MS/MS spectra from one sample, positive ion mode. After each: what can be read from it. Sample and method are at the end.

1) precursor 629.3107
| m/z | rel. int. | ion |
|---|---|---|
| 161.1011 | 10 |  |
| 181.0548 | 10 |  |
| 211.0754 | 36 | C14H11O2+ |
| 225.0942 | 12 |  |
| 227.1308 | 6 |  |
| 279.1385 | 100 | C19H19O2+ |
| 280.1380 | 18 |  |
| 297.1505 | 48 |  |
| 298.1577 | 11 |  |
| 315.1599 | 50 | C19H23O4+ |
| 316.1708 | 12 |  |
| 363.1366 | 9 | C26H19O2+ |
| 365.2067 | 9 |  |
| 367.2121 | 10 | C20H31O6+ |
| 369.1437 | 9 |  |
| 472.1593 | 7 |  |
| 627.2204 | 13 |  |
| 627.3356 | 9 |  |
Assignment: The ion is C38H45O8+. A better scan would help confirm this. Confidence 0.94. RT = 3.3 min

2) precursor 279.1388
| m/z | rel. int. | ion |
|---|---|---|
| 107.0509 | 7 |  |
| 115.0547 | 13 | C9H7+ |
| 117.0668 | 8 |  |
| 131.0493 | 18 | C9H7O+ |
| 132.0551 | 14 |  |
| 143.0956 | 8 |  |
| 169.0992 | 11 |  |
| 186.0616 | 10 |  |
| 191.0853 | 10 | C15H11+ |
| 199.0745 | 10 | C13H11O2+ |
| 211.0758 | 33 | C14H11O2+ |
| 223.0777 | 11 |  |
| 225.0909 | 93 | C15H13O2+ |
| 237.0915 | 30 | C16H13O2+ |
| 238.0930 | 9 |  |
| 261.1110 | 6 |  |
| 267.0905 | 10 |  |
| 279.1382 | 100 | precursor |
Assignment: Likely formula C19H18O2 ([M+H]+, ion C19H19O2+). A better scan would help confirm this. Confidence 0.83. RT = 3.1 min

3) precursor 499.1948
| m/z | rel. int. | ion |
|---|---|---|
| 127.0433 | 3 |  |
| 127.0719 | 4 | C5H12NaO2+ |
| 151.0369 | 40 | C6H8NaO3+ |
| 169.0511 | 4 |  |
| 185.0842 | 5 |  |
| 258.1517 | 3 |  |
| 267.1205 | 5 | C12H20NaO5+ |
| 295.0870 | 6 |  |
| 313.0943 | 8 |  |
| 337.1428 | 12 | C21H21O4+ |
| 338.1375 | 3 |  |
| 415.1575 | 5 |  |
| 496.2501 | 5 |  |
| 497.1933 | 5 |  |
| 497.2354 | 7 |  |
| 497.2805 | 5 |  |
| 497.3215 | 3 |  |
| 499.1949 | 100 | precursor |
Assignment: Best ion formula, uncertain: C25H32NaO9+. A better scan would help confirm this. Confidence 0.69. RT = 3.2 min

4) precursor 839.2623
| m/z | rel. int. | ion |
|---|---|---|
| 151.0395 | 36 | C8H7O3+ |
| 181.0490 | 100 | C9H9O4+ |
| 185.0780 | 24 |  |
| 241.0778 | 10 |  |
| 275.0909 | 31 | C15H15O5+ |
| 296.0705 | 10 |  |
| 297.1403 | 8 |  |
| 313.0933 | 33 |  |
| 314.1025 | 10 |  |
| 325.0898 | 19 | C15H17O8+ |
| 343.0999 | 18 |  |
| 351.1057 | 8 | C17H19O8+ |
| 483.1638 | 9 | C26H27O9+ |
| 497.1661 | 14 | C23H29O12+ |
| 519.1351 | 11 | C21H27O15+ |
| 525.2135 | 10 |  |
| 527.1811 | 16 | C17H35O18+ |
| 839.2687 | 15 | precursor |
Assignment: Likely formula C38H46O21 ([M+H]+, ion C38H47O21+). A better scan would help confirm this. Confidence 0.89. RT = 3.1 min

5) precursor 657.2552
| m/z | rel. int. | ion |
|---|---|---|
| 181.0498 | 100 | C9H9O4+ |
| 182.0525 | 9 |  |
| 183.0528 | 4 |  |
| 199.0598 | 11 | C9H11O5+ |
| 211.0719 | 2 |  |
| 279.1404 | 3 |  |
| 325.0910 | 10 | C15H17O8+ |
| 326.0965 | 3 |  |
| 343.1023 | 28 | C15H19O9+ |
| 344.1027 | 7 |  |
Assignment: Best ion formula, uncertain: C34H41O13+. Confidence 0.83. RT = 3.2 min

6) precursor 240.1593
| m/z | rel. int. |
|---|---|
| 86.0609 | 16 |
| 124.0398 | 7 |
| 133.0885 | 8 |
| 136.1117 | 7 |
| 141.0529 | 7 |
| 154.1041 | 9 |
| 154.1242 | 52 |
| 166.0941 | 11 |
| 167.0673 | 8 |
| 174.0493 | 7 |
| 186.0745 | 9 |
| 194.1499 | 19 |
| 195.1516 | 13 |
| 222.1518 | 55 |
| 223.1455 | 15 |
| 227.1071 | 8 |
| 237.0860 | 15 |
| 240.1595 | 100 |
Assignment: Best ion formula, uncertain: C13H22NO3+. RT = 3.3 min

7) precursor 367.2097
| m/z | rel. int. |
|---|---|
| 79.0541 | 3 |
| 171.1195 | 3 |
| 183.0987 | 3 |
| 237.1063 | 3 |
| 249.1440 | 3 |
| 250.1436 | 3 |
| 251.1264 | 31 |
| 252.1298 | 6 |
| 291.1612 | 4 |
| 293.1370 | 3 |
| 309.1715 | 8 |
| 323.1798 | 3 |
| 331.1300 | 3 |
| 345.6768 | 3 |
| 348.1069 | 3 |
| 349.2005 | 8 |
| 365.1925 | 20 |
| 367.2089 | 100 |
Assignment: Best ion formula, uncertain: C18H32NaO6+. A better scan would help confirm this. RT = 3.2 min

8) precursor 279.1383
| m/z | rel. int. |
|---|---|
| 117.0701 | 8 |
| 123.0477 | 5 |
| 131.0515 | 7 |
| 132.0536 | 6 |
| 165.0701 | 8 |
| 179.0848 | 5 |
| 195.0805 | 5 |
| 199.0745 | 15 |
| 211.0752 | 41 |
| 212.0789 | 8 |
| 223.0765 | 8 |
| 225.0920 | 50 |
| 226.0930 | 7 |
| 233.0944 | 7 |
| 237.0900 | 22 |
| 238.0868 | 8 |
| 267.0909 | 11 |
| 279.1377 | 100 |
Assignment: Best ion formula, uncertain: C19H19O2+. RT = 3.1 min

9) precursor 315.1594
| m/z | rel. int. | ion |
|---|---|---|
| 107.0493 | 4 | C7H7O+ |
| 123.0458 | 2 |  |
| 131.0505 | 4 |  |
| 133.0655 | 3 |  |
| 199.0768 | 7 |  |
| 211.0759 | 56 | C14H11O2+ |
| 212.0810 | 6 |  |
| 213.0939 | 5 |  |
| 225.0916 | 21 | C15H13O2+ |
| 226.0935 | 3 |  |
| 237.0919 | 12 |  |
| 241.0846 | 13 | C15H13O3+ |
| 253.1213 | 3 |  |
| 279.1383 | 100 | C19H19O2+ |
| 280.1412 | 16 |  |
| 281.1436 | 2 |  |
| 297.1486 | 23 | C19H21O3+ |
| 298.1542 | 6 |  |
Assignment: Tentatively Oc1ccc2cc1Oc1ccc(cc1)CCC(O)CC(O)CC2 or a related isomer (C19H22O4, [M+H]+). Confidence 0.51. RT = 3.3 min.
Ranked candidates for C19H22O4 [M+H]+: Oc1ccc2cc1Oc1ccc(cc1)CCC(O)CC(O)CC2: 17%; Oc1ccc2cc1Oc1ccc(cc1)CCCCC(O)C(O)C2 (in silico): 4%; Oc1ccc2cc1Oc1ccc(cc1)C(O)CCCC(O)CC2: 4%; Oc1ccc2cc1Oc1ccc(cc1)C(O)CC(O)CCCC2: 3%; none of these: 72%

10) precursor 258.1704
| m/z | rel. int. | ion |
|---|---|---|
| 86.0615 | 23 |  |
| 87.0438 | 7 | C4H7O2+ |
| 95.0838 | 8 |  |
| 99.0884 | 5 |  |
| 104.0697 | 26 | C4H10NO2+ |
| 109.1004 | 5 | C8H13+ |
| 119.0851 | 8 | C9H11+ |
| 120.0921 | 4 |  |
| 137.0954 | 8 | C9H13O+ |
| 155.1071 | 100 | C9H15O2+ |
| 156.1098 | 22 |  |
| 172.1124 | 4 | C12H14N+ |
| 181.1322 | 4 |  |
| 193.0995 | 4 |  |
| 223.1570 | 4 |  |
| 240.1617 | 29 |  |
| 241.1688 | 5 |  |
| 258.1719 | 43 | precursor |
Assignment: Likely formula C13H23NO4 ([M+H]+, ion C13H24NO4+). A better scan would help confirm this. Confidence 0.72. RT = 3.3 min

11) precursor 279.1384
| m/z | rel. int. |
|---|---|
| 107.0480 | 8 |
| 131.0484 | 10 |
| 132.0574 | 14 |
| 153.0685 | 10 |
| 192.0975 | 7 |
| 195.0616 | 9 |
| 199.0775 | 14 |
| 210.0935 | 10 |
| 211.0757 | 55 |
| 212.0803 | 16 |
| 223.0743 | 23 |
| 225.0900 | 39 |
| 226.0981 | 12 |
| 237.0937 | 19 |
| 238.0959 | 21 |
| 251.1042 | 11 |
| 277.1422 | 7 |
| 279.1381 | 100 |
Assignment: Best ion formula, uncertain: C19H19O2+. RT = 3.2 min

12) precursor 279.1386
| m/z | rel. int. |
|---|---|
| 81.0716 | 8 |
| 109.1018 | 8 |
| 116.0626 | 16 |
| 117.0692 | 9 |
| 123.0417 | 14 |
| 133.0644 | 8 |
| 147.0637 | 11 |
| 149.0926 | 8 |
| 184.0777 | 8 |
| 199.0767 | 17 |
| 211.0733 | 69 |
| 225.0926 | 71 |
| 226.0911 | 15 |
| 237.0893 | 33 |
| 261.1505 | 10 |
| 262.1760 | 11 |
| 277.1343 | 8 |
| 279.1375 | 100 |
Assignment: The ion is C19H19O2+. A better scan would help confirm this. RT = 3.1 min

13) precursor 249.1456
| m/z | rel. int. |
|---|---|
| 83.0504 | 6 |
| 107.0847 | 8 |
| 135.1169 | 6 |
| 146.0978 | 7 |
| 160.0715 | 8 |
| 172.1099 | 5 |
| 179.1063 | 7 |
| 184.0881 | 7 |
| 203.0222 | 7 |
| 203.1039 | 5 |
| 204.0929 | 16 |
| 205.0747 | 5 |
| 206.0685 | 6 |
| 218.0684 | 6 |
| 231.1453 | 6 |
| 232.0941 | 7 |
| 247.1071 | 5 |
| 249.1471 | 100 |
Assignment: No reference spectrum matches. Formula: undetermined. Losses from the precursor: C2H6O to 203.1039. Low-mass fragments fit 135.1169 C10H15+, 107.0847 C8H11+. RT = 3.2 min

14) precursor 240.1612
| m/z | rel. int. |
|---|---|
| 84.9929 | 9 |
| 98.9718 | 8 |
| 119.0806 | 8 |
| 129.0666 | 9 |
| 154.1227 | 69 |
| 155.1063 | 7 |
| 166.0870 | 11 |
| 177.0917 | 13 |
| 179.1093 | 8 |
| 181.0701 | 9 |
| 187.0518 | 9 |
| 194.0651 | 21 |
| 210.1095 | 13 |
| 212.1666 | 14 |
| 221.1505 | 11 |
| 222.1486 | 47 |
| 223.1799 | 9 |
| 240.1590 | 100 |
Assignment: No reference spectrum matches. Formula: undetermined. Losses from the precursor: CO to 212.1666. Low-mass fragments fit 154.1227 C9H16NO+. RT = 3.3 min

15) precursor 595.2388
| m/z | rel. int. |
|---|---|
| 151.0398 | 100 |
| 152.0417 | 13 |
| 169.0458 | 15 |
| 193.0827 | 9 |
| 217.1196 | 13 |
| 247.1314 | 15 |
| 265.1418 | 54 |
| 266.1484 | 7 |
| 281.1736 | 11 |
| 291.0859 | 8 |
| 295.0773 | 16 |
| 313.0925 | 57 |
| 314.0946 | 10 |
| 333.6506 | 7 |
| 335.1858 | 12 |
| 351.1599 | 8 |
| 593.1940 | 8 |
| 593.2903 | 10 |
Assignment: The ion is C29H39O13+. A better scan would help confirm this. RT = 3.2 min

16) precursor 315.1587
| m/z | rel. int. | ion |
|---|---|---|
| 107.0511 | 8 |  |
| 117.0671 | 4 |  |
| 131.0485 | 8 | C9H7O+ |
| 132.0527 | 7 |  |
| 146.0699 | 5 |  |
| 185.0933 | 4 |  |
| 199.0735 | 11 |  |
| 211.0756 | 99 | C14H11O2+ |
| 212.0774 | 12 |  |
| 225.0915 | 37 | C15H13O2+ |
| 237.0900 | 17 | C16H13O2+ |
| 241.0863 | 9 | C15H13O3+ |
| 251.1046 | 5 |  |
| 253.1411 | 4 |  |
| 279.1382 | 100 | C19H19O2+ |
| 280.1411 | 21 |  |
| 297.1484 | 29 | C19H21O3+ |
| 298.1520 | 10 |  |
Assignment: Tentatively Oc1ccc2cc1Oc1ccc(cc1)CCC(O)CC(O)CC2 or a related isomer (C19H22O4, [M+H]+). Confidence 0.51. RT = 3.3 min.
Ranked candidates for C19H22O4 [M+H]+: Oc1ccc2cc1Oc1ccc(cc1)CCC(O)CC(O)CC2: 17%; Oc1ccc2cc1Oc1ccc(cc1)CCCCC(O)C(O)C2 (in silico): 4%; Oc1ccc2cc1Oc1ccc(cc1)C(O)CCCC(O)CC2: 4%; Oc1ccc2cc1Oc1ccc(cc1)C(O)CC(O)CCCC2: 3%; none of these: 72%

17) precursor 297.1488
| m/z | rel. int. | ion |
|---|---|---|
| 99.0804 | 8 | C6H11O+ |
| 107.0490 | 19 | C7H7O+ |
| 131.0500 | 18 |  |
| 132.0559 | 13 | C9H8O+• |
| 133.0643 | 57 | C9H9O+ |
| 134.0679 | 9 |  |
| 149.0607 | 5 |  |
| 177.0916 | 14 | C11H13O2+ |
| 199.0760 | 20 |  |
| 211.0762 | 31 |  |
| 223.0749 | 10 | C15H11O2+ |
| 225.0893 | 9 |  |
| 237.0921 | 29 |  |
| 251.1047 | 6 |  |
| 253.1212 | 5 | C17H17O2+ |
| 279.1386 | 100 | C19H19O2+ |
| 280.1420 | 21 |  |
| 297.1488 | 77 | precursor |
Assignment: Likely formula C19H20O3 ([M+H]+, ion C19H21O3+). Confidence 0.81. RT = 3.2 min

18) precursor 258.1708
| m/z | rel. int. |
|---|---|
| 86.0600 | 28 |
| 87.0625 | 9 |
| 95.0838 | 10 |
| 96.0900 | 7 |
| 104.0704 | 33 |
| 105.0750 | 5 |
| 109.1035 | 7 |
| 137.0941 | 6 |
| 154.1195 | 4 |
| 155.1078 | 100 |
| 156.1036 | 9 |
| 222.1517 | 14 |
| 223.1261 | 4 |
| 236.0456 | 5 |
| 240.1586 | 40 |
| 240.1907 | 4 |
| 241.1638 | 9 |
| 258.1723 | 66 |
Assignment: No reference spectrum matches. Formula: undetermined. Low-mass fragments fit 104.0704 C4H10NO2+, 86.0600 C4H8NO+. RT = 3.3 min

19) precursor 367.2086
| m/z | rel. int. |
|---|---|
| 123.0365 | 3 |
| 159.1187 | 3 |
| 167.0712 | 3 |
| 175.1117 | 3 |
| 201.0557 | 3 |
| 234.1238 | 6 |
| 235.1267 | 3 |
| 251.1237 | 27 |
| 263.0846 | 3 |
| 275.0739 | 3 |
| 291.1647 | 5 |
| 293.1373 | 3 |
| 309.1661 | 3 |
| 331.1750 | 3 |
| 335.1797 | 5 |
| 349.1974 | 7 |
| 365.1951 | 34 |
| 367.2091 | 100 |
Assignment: Best ion formula, uncertain: C18H32NaO6+. RT = 3.2 min

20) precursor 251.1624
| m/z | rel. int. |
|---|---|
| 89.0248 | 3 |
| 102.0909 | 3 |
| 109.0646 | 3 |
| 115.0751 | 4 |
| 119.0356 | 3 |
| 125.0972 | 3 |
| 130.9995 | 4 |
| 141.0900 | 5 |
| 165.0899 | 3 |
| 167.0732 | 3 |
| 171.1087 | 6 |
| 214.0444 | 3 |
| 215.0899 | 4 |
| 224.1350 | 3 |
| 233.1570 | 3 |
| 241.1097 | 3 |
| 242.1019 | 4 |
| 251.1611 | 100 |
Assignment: Best ion formula, uncertain: C13H24NaO3+. A better scan would help confirm this. RT = 3.2 min

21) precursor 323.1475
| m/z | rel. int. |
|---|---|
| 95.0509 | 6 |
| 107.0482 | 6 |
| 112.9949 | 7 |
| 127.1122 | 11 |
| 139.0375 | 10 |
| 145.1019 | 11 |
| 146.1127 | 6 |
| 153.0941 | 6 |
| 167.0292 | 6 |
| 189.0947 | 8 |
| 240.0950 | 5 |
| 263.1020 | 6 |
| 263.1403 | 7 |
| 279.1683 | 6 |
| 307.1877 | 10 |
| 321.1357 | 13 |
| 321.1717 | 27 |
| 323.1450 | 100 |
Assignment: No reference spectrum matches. Formula: undetermined. Low-mass fragments fit 127.1122 C8H15O+. RT = 3.3 min

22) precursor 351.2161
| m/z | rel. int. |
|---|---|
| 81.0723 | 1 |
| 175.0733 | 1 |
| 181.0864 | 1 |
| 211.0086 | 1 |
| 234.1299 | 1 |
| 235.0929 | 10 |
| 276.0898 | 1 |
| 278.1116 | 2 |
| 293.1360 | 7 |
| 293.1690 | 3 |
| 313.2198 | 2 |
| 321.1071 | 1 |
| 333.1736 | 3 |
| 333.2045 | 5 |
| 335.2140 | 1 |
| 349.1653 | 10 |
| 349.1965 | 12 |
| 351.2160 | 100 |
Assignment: Best ion formula, uncertain: C20H31O5+. RT = 3.2 min

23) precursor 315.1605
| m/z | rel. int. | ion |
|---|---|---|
| 107.0481 | 12 | C7H7O+ |
| 131.0496 | 17 | C9H7O+ |
| 132.0575 | 10 | C9H8O+• |
| 133.0644 | 50 | C9H9O+ |
| 134.0672 | 7 |  |
| 135.0777 | 7 |  |
| 177.0917 | 11 | C11H13O2+ |
| 191.1091 | 6 |  |
| 199.0742 | 20 | C13H11O2+ |
| 211.0756 | 73 | C14H11O2+ |
| 225.0920 | 20 |  |
| 237.0902 | 35 | C16H13O2+ |
| 238.0974 | 8 |  |
| 253.1207 | 14 | C17H17O2+ |
| 279.1384 | 100 | C19H19O2+ |
| 280.1433 | 31 |  |
| 297.1469 | 39 | C19H21O3+ |
| 298.1528 | 10 |  |
Assignment: Tentatively Oc1ccc2cc1Oc1ccc(cc1)CCC(O)CC(O)CC2 or a related isomer (C19H22O4, [M+H]+). Confidence 0.51. RT = 3.1 min.
Ranked candidates for C19H22O4 [M+H]+: Oc1ccc2cc1Oc1ccc(cc1)CCC(O)CC(O)CC2: 16%; Oc1ccc2cc1Oc1ccc(cc1)CCCCC(O)C(O)C2 (in silico): 4%; Oc1ccc2cc1Oc1ccc(cc1)C(O)CCCC(O)CC2: 4%; Oc1ccc2cc1Oc1ccc(cc1)C(O)CC(O)CCCC2: 3%; none of these: 73%

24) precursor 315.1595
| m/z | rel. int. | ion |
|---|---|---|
| 107.0488 | 15 | C7H7O+ |
| 131.0476 | 9 |  |
| 132.0572 | 17 | C9H8O+• |
| 133.0644 | 41 | C9H9O+ |
| 199.0745 | 29 | C13H11O2+ |
| 211.0759 | 56 | C14H11O2+ |
| 212.0763 | 12 |  |
| 213.0947 | 8 |  |
| 223.0753 | 9 |  |
| 225.0901 | 18 | C15H13O2+ |
| 237.0923 | 30 |  |
| 238.0967 | 8 |  |
| 251.1081 | 10 |  |
| 253.1235 | 12 |  |
| 279.1388 | 100 | C19H19O2+ |
| 280.1419 | 39 |  |
| 297.1468 | 35 | C19H21O3+ |
| 298.1557 | 10 | C19H22O3+• |
Assignment: Tentatively Oc1ccc2cc1Oc1ccc(cc1)CCC(O)CC(O)CC2 or a related isomer (C19H22O4, [M+H]+). Confidence 0.50. RT = 3.2 min.
Ranked candidates for C19H22O4 [M+H]+: Oc1ccc2cc1Oc1ccc(cc1)CCC(O)CC(O)CC2: 16%; Oc1ccc2cc1Oc1ccc(cc1)CCCCC(O)C(O)C2 (in silico): 4%; Oc1ccc2cc1Oc1ccc(cc1)C(O)CCCC(O)CC2: 4%; Oc1ccc2cc1Oc1ccc(cc1)C(O)CC(O)CCCC2: 3%; none of these: 73%

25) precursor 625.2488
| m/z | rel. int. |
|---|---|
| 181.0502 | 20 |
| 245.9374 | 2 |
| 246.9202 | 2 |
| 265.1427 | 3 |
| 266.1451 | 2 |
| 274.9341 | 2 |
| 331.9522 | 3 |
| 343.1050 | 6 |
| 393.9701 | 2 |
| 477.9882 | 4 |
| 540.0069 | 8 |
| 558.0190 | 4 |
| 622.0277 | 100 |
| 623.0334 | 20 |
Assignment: Best ion formula, uncertain: C30H41O14+. Much of the strong signal is not assigned to this ion. RT = 3.2 min
